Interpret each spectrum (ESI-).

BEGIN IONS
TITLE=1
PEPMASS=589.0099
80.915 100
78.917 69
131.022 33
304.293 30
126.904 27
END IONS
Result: Likely inorganic or metal-containing ion.

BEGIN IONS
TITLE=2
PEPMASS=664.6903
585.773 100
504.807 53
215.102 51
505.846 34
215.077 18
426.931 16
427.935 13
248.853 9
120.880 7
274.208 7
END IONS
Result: Likely inorganic or metal-containing ion.

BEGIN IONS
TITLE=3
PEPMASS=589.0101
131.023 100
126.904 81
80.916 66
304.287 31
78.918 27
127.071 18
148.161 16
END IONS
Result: Likely inorganic or metal-containing ion.

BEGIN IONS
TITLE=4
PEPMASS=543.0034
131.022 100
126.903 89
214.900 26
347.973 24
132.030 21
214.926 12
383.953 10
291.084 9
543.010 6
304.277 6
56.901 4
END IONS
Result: Composition C18H13BrN10O4P-; not identified further.

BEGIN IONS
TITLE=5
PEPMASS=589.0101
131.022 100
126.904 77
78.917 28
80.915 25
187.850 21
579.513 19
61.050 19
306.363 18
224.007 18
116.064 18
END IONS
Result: Likely inorganic or metal-containing ion.

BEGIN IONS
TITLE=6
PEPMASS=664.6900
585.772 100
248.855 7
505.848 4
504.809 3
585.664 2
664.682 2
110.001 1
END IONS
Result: Likely inorganic or metal-containing ion.

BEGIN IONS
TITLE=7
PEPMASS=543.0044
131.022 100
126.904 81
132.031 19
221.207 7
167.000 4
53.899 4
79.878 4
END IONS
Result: Composition C18H13BrN10O4P-; not identified further.

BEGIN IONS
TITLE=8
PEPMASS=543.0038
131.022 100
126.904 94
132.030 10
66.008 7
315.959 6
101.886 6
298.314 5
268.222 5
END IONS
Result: Composition C18H13BrN10O4P-; not identified further.

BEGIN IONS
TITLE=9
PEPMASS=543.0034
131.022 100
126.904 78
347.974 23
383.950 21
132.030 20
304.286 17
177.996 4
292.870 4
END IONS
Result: Composition C18H13BrN10O4P-; not identified further.

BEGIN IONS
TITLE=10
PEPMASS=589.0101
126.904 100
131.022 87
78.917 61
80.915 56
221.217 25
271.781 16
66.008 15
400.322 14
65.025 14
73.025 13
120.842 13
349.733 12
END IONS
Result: Likely inorganic or metal-containing ion.

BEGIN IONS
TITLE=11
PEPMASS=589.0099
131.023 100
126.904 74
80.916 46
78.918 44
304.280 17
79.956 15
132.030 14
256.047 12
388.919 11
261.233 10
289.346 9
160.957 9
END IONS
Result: Likely inorganic or metal-containing ion.

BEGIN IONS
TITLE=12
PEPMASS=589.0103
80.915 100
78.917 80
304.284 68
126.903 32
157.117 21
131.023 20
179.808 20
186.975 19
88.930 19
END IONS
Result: Likely inorganic or metal-containing ion.

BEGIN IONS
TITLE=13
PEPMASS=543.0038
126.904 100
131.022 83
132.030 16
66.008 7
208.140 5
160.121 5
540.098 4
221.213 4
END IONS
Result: Composition C18H13BrN10O4P-; not identified further.

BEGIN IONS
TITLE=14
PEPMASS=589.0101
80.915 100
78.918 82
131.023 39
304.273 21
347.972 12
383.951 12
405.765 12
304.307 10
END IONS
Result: Likely inorganic or metal-containing ion.

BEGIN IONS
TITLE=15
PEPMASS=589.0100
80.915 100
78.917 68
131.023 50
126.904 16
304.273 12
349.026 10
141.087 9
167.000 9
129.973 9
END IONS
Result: Likely inorganic or metal-containing ion.

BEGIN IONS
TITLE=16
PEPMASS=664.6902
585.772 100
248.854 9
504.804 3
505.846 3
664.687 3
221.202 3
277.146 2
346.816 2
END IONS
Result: Likely inorganic or metal-containing ion.

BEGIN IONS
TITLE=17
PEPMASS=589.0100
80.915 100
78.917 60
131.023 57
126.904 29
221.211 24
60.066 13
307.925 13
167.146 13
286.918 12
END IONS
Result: Likely inorganic or metal-containing ion.

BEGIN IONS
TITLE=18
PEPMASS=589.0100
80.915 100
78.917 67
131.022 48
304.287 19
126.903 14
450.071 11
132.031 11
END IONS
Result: Likely inorganic or metal-containing ion.

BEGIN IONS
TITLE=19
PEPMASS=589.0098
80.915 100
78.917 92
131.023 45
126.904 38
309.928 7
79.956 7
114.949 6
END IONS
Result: Likely inorganic or metal-containing ion.
